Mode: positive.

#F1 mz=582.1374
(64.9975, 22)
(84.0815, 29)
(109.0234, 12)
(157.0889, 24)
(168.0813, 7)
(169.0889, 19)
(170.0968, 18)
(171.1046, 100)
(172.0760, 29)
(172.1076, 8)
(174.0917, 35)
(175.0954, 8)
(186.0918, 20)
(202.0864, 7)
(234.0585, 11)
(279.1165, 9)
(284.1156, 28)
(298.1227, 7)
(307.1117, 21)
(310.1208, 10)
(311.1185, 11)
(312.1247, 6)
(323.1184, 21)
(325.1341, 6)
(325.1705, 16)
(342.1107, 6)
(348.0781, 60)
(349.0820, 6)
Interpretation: Low-mass fragments fit 84.0815 C5H10N+. RT = 1482 s

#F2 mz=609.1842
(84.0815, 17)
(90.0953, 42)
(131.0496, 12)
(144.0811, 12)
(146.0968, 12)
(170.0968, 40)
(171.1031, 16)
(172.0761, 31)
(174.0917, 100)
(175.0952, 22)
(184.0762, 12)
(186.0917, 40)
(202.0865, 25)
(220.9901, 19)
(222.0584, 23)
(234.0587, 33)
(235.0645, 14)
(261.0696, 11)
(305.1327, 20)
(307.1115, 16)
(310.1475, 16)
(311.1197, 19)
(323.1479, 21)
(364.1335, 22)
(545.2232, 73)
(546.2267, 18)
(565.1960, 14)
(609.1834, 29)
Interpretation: Losses from the precursor: CO2 to 565.1960. Low-mass fragments fit 146.0968 C10H12N+, 144.0811 C10H10N+, 84.0815 C5H10N+. RT = 1482 s

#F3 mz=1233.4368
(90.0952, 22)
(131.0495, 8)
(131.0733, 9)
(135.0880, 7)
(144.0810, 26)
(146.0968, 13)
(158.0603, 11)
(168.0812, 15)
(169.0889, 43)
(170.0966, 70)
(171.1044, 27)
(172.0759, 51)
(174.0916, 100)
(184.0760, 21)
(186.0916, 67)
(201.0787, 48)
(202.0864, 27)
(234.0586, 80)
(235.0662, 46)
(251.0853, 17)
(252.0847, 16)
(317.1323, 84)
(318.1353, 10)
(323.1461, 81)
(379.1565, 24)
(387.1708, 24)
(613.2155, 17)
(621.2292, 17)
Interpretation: Low-mass fragments fit 146.0968 C10H12N+, 144.0810 C10H10N+. RT = 1484 s

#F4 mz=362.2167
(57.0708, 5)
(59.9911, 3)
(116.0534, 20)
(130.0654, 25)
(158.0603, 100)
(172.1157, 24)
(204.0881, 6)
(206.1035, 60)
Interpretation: Low-mass fragments fit 130.0654 C9H8N+, 57.0708 C4H9+. RT = 1482 s

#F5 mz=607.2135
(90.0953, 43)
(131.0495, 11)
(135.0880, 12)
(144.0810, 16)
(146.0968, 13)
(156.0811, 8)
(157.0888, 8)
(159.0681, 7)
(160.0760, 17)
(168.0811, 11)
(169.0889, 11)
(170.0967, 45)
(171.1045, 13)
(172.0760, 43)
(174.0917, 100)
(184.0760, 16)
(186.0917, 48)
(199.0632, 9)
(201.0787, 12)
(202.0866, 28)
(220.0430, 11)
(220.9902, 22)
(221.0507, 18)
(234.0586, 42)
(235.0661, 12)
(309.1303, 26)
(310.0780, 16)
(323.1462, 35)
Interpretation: Low-mass fragments fit 156.0811 C11H10N+, 146.0968 C10H12N+, 144.0810 C10H10N+. RT = 1482 s

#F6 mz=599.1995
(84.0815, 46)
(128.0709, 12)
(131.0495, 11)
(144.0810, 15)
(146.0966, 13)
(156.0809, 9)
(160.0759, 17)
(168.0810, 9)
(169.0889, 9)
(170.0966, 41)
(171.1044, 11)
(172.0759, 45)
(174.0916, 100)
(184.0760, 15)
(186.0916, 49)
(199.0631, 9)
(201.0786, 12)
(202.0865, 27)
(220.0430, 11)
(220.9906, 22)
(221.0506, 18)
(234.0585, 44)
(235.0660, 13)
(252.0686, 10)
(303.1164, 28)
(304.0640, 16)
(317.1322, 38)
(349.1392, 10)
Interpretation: Low-mass fragments fit 156.0809 C11H10N+, 146.0966 C10H12N+, 144.0810 C10H10N+, 84.0815 C5H10N+. RT = 1483 s

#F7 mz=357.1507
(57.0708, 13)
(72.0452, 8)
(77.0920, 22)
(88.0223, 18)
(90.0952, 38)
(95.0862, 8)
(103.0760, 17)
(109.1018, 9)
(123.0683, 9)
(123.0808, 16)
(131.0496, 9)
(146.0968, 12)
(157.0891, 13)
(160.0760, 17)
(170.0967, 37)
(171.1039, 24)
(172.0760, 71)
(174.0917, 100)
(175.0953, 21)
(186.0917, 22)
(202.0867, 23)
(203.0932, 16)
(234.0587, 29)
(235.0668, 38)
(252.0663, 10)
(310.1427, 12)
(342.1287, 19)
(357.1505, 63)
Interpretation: Low-mass fragments fit 146.0968 C10H12N+, 109.1018 C8H13+, 103.0760 C5H11O2+, 95.0862 C7H11+, 72.0452 C3H6NO+, 57.0708 C4H9+. RT = 1482 s

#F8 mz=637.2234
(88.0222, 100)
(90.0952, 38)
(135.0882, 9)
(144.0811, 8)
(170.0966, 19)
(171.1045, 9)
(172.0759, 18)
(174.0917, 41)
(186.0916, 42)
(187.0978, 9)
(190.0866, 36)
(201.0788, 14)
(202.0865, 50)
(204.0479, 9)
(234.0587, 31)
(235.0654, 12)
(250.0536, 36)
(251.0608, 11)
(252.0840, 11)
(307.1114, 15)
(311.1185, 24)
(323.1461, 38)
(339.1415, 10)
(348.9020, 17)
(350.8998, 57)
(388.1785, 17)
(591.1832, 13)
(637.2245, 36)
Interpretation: Losses from the precursor: C2H6O to 591.1832. Low-mass fragments fit 144.0811 C10H10N+. RT = 1483 s

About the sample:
Source given for the study: environmental samples
This injection: method: amino acid targeted analysis; material: fracking fluid
Dataset: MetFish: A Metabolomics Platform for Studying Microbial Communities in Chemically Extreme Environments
